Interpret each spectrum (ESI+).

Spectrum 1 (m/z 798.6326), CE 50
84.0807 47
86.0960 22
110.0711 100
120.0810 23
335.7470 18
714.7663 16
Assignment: Unknown. Retention time: 16.5 min.

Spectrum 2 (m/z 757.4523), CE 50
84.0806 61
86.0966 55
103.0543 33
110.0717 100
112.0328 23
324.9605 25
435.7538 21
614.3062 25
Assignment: No confident match or formula. Retention time: 16.5 min.

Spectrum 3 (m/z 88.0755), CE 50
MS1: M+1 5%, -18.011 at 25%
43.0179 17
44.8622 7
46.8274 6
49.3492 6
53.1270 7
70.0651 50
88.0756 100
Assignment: Likely formula C4H9NO ([M+H]+, ion C4H10NO+). Retention time: 16.5 min.
Peak assignments: 43.0179 C2H3O+; 70.0651 C4H8N+; 88.0756 C4H10NO+ precursor
Candidates for C4H9NO [M+H]+, with the chance of each: Dimethylacetamide, CC(=O)N(C)C: 0.24; 3-aminobutan-2-one, CC(=O)C(C)N: 0.07; pyrrolidin-3-ol, OC1CCNC1: 0.04; 2-(1-Aziridinyl)ethanol, OCCN1CC1: 0.03; other: 0.62

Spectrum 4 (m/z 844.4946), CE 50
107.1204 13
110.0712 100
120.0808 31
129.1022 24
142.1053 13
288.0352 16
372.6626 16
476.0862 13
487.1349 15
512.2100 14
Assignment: No confident match or formula. The spectrum may be mixed. Retention time: 16.4 min.

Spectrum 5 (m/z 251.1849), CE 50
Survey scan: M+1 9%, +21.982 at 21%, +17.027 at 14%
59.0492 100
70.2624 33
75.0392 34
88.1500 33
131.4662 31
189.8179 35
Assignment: Ion formula probably C12H27O5+. Much of the strong signal is not assigned to this ion. Retention time: 16.5 min.

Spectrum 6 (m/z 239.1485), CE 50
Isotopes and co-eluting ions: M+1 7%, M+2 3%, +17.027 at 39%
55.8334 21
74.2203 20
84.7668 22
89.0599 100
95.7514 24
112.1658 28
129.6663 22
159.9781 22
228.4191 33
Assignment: The ion is C10H23O6+. This scan alone may not settle the call. Much of the strong signal is not assigned to this ion. Retention time: 16.5 min.

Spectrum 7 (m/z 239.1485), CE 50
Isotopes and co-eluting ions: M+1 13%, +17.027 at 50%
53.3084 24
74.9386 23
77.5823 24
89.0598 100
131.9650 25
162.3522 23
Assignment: [M+H]+ of C10H22O6; best candidate, uncertain: pentaethylene glycol, OCCOCCOCCOCCOCCO. Much of the strong signal is not assigned to this ion. Retention time: 16.5 min.

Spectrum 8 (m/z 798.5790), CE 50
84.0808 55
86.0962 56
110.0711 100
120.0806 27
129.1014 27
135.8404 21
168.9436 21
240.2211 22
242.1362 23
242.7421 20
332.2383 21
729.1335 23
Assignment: Not annotated. The spectrum may be mixed. Retention time: 16.5 min.

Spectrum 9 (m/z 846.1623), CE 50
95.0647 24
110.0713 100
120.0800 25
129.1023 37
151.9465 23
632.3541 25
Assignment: No confident match or formula. The spectrum may be mixed. Retention time: 16.5 min.

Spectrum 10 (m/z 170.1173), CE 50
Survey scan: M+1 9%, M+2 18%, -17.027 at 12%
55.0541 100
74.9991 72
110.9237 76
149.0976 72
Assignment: The ion is C9H16NO2+. Much of the strong signal is not assigned to this ion. Retention time: 16.4 min.

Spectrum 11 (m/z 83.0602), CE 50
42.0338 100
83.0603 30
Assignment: The ion is C4H7N2+. This scan alone may not settle the call. Retention time: 16.5 min.
Peak assignments: 42.0338 C2H4N+; 83.0603 C4H7N2+ precursor

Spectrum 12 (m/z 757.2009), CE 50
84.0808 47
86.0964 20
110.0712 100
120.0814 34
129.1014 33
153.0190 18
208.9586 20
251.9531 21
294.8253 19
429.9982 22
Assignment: Unassigned. The spectrum may be mixed. Retention time: 16.5 min.

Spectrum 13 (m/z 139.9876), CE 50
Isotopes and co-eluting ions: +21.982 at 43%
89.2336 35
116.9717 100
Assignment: Reads as inorganic or metal-containing ion. This scan alone may not settle the call. Retention time: 16.5 min.

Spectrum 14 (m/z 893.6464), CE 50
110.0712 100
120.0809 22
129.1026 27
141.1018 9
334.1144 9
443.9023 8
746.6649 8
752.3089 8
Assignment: No annotation. The spectrum may be mixed. Retention time: 16.5 min.

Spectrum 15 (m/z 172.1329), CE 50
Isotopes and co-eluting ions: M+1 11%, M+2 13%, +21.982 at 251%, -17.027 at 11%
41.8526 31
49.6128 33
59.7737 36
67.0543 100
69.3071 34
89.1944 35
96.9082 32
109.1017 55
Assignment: The ion is C9H18NO2+. Much of the strong signal is not assigned to this ion. Retention time: 16.4 min.

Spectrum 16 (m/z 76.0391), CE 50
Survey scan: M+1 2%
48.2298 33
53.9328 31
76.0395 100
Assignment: Ion formula probably C2H6NO2+. Possibly formed in the source. Retention time: 16.5 min.

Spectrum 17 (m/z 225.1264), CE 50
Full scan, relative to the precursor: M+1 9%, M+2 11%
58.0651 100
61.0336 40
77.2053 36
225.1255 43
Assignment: The ion is C8H21N2O3S+. Likely class: Organic sulfonic acids and derivatives. This scan alone may not settle the call. Retention time: 16.5 min.
Peak assignments: 58.0651 C3H8N+; 225.1255 C8H21N2O3S+ precursor
Candidates for C8H21N2O3S [M]+, with the chance of each: 3-aminopropyl-dimethyl-(3-sulfopropyl)azanium, C[N+](C)(CCCN)CCCS(=O)(=O)O: 0.30; other: 0.70

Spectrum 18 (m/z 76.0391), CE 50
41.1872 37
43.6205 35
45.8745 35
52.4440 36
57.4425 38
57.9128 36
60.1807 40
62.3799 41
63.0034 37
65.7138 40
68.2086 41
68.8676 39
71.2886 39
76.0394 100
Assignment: Ion formula probably C2H6NO2+. Possibly formed in the source. Much of the strong signal is not assigned to this ion. Retention time: 16.5 min.

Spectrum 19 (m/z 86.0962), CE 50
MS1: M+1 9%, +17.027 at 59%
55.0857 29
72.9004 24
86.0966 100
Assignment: The ion is C5H12N+. This scan alone may not settle the call. Retention time: 16.5 min.

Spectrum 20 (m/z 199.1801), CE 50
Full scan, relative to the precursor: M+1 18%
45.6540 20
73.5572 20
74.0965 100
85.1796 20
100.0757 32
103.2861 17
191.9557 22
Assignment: Likely formula C11H22N2O ([M+H]+, ion C11H23N2O+). Likely class: Organic carbonic acids and derivatives. Retention time: 16.5 min.
Peak assignments: 74.0965 C4H12N+; 100.0757 C5H10NO+
Candidates for C11H22N2O [M+H]+, with the chance of each: 3-cyclohexyl-1,1-diethylurea, CCN(CC)C(=O)NC1CCCCC1: 0.40; other: 0.60

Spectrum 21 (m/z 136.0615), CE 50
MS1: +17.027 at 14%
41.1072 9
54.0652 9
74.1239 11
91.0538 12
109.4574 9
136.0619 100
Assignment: The ion is C5H6N5+. Possibly formed in the source. Retention time: 16.5 min.

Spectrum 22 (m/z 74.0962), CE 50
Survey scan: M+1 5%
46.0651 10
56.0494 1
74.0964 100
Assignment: The ion is C4H12N+. Likely class: Organonitrogen compounds. Possibly formed in the source. Retention time: 16.5 min.
Peak assignments: 46.0651 C2H8N+; 74.0964 C4H12N+ precursor

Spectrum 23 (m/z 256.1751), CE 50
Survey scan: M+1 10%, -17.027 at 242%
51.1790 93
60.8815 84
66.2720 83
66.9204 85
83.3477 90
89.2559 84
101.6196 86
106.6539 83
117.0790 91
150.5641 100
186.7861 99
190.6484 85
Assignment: The ion is C10H26NO6+. Another ion of the same compound would help confirm this. Much of the strong signal is not assigned to this ion. Retention time: 16.5 min.

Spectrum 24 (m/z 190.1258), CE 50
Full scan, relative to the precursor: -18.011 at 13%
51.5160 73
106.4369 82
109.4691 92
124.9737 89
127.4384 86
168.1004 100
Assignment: Ion formula probably C9H20NOS+. This scan alone may not settle the call. Much of the strong signal is not assigned to this ion. Retention time: 16.5 min.

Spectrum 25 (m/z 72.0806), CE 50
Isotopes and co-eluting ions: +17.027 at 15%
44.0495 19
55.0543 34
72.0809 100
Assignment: Likely formula C4H9N ([M+H]+, ion C4H10N+). Retention time: 16.5 min.
Peak assignments: 44.0495 C2H6N+; 55.0543 C4H7+; 72.0809 C4H10N+ precursor
Candidates for C4H9N [M+H]+, with the chance of each: Pyrrolidine, C1CCNC1: 0.18; butan-1-imine, CCCC=N: 0.03; other: 0.79

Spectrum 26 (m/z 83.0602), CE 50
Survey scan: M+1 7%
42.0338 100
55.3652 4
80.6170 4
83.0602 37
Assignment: The ion is C4H7N2+. This scan alone may not settle the call. Retention time: 16.5 min.
Peak assignments: 42.0338 C2H4N+; 83.0602 C4H7N2+ precursor

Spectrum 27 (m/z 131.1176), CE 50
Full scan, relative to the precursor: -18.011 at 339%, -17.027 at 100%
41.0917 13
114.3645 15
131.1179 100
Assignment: Ion formula probably C6H15N2O+. This scan alone may not settle the call. Retention time: 16.5 min.

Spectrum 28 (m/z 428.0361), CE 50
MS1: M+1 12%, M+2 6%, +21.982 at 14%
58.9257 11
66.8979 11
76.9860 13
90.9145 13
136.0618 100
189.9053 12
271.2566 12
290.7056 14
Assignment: Tentatively Adenosine 3',5'-diphosphate, Nc1ncnc2c1ncn2C1OC(COP(=O)(O)O)C(OP(=O)(O)O)C1O or a related isomer (C10H15N5O10P2, [M+H]+). Likely class: Purine nucleotides. Retention time: 16.5 min.
Peak assignments: 76.9860 CHO4+; 136.0618 C5H6N5+
Candidates for C10H15N5O10P2 [M+H]+, with the chance of each: Adenosine 5'-diphosphate, Nc1ncnc2c1ncn2C1OC(COP(=O)(O)OP(=O)(O)O)C(O)C1O: 0.19; Adenosine 3',5'-diphosphate, Nc1ncnc2c1ncn2C1OC(COP(=O)(O)O)C(OP(=O)(O)O)C1O: 0.04; adenosine-2'-5'-diphosphate, Nc1ncnc2c1ncn2C1OC(COP(=O)(O)O)C(O)C1OP(=O)(O)O: 0.04; other: 0.73

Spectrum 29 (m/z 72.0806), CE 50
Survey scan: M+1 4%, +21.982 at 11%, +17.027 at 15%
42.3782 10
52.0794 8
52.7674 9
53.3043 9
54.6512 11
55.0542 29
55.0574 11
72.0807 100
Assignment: The ion is C4H10N+. Retention time: 16.5 min.

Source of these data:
MS platform: Thermo Orbitrap Exploris 240
Run type: pooled QC
Sample: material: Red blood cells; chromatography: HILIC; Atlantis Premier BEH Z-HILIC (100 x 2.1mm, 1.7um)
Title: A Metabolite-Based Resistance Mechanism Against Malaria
